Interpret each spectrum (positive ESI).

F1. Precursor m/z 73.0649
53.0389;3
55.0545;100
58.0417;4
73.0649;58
Likely formula C4H8O ([M+H]+, ion C4H9O+). Likely class: Organooxygen compounds. Observed at 161 s.
Candidates for C4H8O [M+H]+, with the chance of each: 0.47 Butanone, CCC(C)=O; 0.11 2-methylpropanal, CC(C)C=O; 0.42 none of these
Fragment ions: 73.0649 = C4H9O+ precursor; 55.0545 = C4H7+ loss of H2O

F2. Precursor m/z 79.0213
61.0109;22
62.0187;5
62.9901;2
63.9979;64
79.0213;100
[M+H]+ of C2H6OS: Dimethyl sulfoxide, C[S+](C)[O-]. Observed at 165 s.
Candidates for C2H6OS [M+H]+, with the chance of each: 0.90 Dimethyl sulfoxide, C[S+](C)[O-]; 0.10 none of these
Fragment ions: 79.0213 = C2H7OS+ precursor; 61.0109 = C2H5S+ loss of H2O

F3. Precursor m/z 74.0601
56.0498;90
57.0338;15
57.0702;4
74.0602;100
Likely formula C3H7NO ([M+H]+, ion C3H8NO+). Observed at 157 s.
Candidates for C3H7NO [M+H]+, with the chance of each: 0.28 Aminoacetone, CC(=O)CN; 0.72 none of these
Fragment ions: 74.0602 = C3H8NO+ precursor; 57.0338 = C3H5O+ loss of NH3; 56.0498 = C3H6N+ loss of H2O

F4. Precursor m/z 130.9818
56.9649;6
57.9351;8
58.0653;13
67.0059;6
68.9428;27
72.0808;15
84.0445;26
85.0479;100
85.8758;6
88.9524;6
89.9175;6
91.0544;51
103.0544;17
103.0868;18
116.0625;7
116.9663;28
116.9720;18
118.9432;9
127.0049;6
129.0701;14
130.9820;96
Not annotated. Observed at 169 s.

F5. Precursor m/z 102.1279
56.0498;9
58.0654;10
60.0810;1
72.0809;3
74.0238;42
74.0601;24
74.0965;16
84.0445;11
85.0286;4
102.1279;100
Likely formula C6H15N ([M+H]+, ion C6H16N+). Observed at 160 s.

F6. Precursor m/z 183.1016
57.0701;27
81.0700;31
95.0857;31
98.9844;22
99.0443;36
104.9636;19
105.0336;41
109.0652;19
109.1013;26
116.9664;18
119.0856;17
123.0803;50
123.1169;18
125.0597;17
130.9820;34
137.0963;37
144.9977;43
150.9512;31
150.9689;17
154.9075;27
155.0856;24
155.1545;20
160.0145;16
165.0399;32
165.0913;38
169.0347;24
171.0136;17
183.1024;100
Likely formula C10H14O3 ([M+H]+, ion C10H15O3+). Observed at 164 s.
Fragment ions: 183.1024 = C10H15O3+ precursor; 165.0913 = C10H13O2+ loss of H2O; 137.0963 = C9H13O+ loss of CH2O2; 125.0597 = C7H9O2+ loss of C3H6O; 123.0803 = C8H11O+ loss of C2H4O2; 119.0856 = C9H11+ loss of CH2O2 + H2O; 109.1013 = C8H13+ loss of C2H2O3; 109.0652 = C7H9O+ loss of C3H6O2; 105.0336 = C7H5O+ loss of C3H10O2; 99.0443 = C5H7O2+ loss of C5H8O; 95.0857 = C7H11+ loss of C3H4O3; 81.0700 = C6H9+; 57.0701 = C4H9+

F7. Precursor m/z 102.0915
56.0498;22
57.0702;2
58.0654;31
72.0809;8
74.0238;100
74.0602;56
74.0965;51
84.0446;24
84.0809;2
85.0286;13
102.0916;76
The ion is C5H12NO+. Observed at 156 s.
Fragment ions: 102.0916 = C5H12NO+ precursor; 74.0965 = C4H12N+ loss of CO; 74.0602 = C3H8NO+ loss of C2H4; 72.0809 = C4H10N+ loss of CH2O; 58.0654 = C3H8N+ loss of C2H4O; 56.0498 = C3H6N+ loss of C2H6O

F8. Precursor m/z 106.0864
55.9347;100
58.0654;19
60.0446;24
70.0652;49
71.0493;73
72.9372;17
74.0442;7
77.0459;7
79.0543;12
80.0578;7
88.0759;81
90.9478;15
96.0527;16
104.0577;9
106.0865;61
Likely formula C4H11NO2 ([M+H]+, ion C4H12NO2+). Observed at 153 s.
Candidates for C4H11NO2 [M+H]+, with the chance of each: 0.10 2-aminobutane-1,4-diol, NC(CO)CCO; 0.10 2-Amino-2-methyl-1,3-propanediol, CC(N)(CO)CO; 0.05 3-aminobutane-1,2-diol, CC(N)C(O)CO; 0.04 Threoninol, CC(O)C(N)CO; 0.04 2-aminobutane-1,1-diol, CCC(N)C(O)O; 0.67 none of these
Fragment ions: 106.0865 = C4H12NO2+ precursor; 88.0759 = C4H10NO+ loss of H2O; 71.0493 = C4H7O+ loss of H2O + NH3; 70.0652 = C4H8N+ loss of 2 H2O; 60.0446 = C2H6NO+ loss of C2H6O; 58.0654 = C3H8N+ loss of CH4O2

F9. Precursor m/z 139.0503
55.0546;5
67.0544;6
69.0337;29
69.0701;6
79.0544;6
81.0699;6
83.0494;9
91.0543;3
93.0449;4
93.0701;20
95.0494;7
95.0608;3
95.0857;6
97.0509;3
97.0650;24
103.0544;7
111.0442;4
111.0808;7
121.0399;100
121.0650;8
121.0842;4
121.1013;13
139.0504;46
[M+H]+ of C6H6N2O2; best candidate, uncertain: Urocanic acid, O=C(O)C=Cc1cnc[nH]1. Observed at 159 s.
Candidates for C6H6N2O2 [M+H]+, with the chance of each: 0.63 Urocanic acid, O=C(O)C=Cc1cnc[nH]1; 0.37 none of these
Fragment ions: 139.0504 = C6H7N2O2+ precursor; 121.0399 = C6H5N2O+ loss of H2O; 83.0494 = C5H7O+ loss of CN2O; 69.0337 = C4H5O+ loss of C2H2N2O; 67.0544 = C5H7+ loss of CN2O2; 55.0546 = C4H7+ loss of C2N2O2

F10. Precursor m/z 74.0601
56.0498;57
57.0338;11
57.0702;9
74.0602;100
Likely formula C3H7NO ([M+H]+, ion C3H8NO+). Observed at 167 s.
Candidates for C3H7NO [M+H]+, with the chance of each: 0.28 Aminoacetone, CC(=O)CN; 0.72 none of these
Fragment ions: 74.0602 = C3H8NO+ precursor; 57.0338 = C3H5O+ loss of NH3; 56.0498 = C3H6N+ loss of H2O

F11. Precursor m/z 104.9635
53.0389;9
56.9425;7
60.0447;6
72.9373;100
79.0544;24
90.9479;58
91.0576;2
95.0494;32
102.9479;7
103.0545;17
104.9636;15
Likely iron adduct ion: FeCH5O2+. Observed at 155 s.

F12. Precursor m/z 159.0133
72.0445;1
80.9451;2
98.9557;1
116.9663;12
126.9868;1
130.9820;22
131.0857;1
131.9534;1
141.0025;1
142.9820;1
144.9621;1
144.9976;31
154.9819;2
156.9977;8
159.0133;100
Neutral losses: C2H4 to 130.9820, C3H6 to 116.9663. Observed at 158 s.

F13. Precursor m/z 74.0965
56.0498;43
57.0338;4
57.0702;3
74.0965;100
Ion formula probably C4H12N+. Possibly formed in the source. Observed at 161 s.

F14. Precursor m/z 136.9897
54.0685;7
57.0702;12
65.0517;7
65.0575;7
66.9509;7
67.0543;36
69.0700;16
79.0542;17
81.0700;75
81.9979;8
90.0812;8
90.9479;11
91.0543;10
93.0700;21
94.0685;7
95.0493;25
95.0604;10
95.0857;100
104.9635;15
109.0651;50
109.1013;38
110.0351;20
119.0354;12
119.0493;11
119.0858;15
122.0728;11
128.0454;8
Neutral losses: CH4O to 104.9635, C2H6O to 90.9479. Observed at 156 s.

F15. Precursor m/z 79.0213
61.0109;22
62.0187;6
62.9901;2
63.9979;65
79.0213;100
[M+H]+ of C2H6OS: Dimethyl sulfoxide, C[S+](C)[O-]. Observed at 154 s.
Candidates for C2H6OS [M+H]+, with the chance of each: 0.90 Dimethyl sulfoxide, C[S+](C)[O-]; 0.10 none of these
Fragment ions: 79.0213 = C2H7OS+ precursor; 61.0109 = C2H5S+ loss of H2O

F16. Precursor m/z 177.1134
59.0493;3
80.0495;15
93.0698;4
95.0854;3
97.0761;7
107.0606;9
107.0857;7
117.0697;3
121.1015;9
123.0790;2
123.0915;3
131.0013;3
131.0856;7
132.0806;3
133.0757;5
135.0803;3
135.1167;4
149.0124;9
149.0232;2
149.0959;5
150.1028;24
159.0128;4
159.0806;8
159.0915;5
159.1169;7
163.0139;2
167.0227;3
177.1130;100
Likely formula C9H12N4 ([M+H]+, ion C9H13N4+). Observed at 164 s.
Candidates for C9H12N4 [M+H]+, with the chance of each: 0.37 2-[bis(1-cyanoethyl)amino]propanenitrile, CC(C#N)N(C(C)C#N)C(C)C#N; 0.63 none of these
Fragment ions: 177.1130 = C9H13N4+ precursor; 150.1028 = C8H12N3+ loss of HCN; 149.0959 = C8H11N3+•; 135.0803 = C7H9N3+•; 133.0757 = C8H9N2+ loss of CH4N2; 123.0915 = C7H11N2+ loss of C2H2N2; 107.0606 = C6H7N2+ loss of C3H6N2; 97.0761 = C5H9N2+ loss of C4H4N2; 95.0854 = C7H11+ loss of C2H2N4; 93.0698 = C7H9+ loss of C2H4N4; 80.0495 = C5H6N+ loss of C4H7N3

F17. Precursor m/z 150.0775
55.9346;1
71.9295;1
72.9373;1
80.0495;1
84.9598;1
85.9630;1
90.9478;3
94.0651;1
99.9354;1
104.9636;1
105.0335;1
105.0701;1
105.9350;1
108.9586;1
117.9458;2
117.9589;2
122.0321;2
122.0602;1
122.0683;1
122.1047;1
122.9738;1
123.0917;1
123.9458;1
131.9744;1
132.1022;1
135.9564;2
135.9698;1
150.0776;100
Ion formula probably C6H8N5+. Observed at 165 s.

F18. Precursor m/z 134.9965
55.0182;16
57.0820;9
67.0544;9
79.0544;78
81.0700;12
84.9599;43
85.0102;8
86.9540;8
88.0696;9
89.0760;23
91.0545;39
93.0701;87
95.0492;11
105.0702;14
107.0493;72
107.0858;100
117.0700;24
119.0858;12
By mass alone: 55.0182 C3H3O+. Observed at 160 s.

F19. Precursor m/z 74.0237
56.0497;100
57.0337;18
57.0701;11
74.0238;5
The ion is C2H4NO2+. Possibly formed in the source. Observed at 162 s.

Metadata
Mass spectrometer: Q Exactive HF
Sample metadata: setting: river, Luxembourg monitoring; method: LC-HRMS Q Exactive HF, positive mode; extract: solid-phase extraction (HLB disk), acetonitrile/water 10:90; material: river surface water
Title: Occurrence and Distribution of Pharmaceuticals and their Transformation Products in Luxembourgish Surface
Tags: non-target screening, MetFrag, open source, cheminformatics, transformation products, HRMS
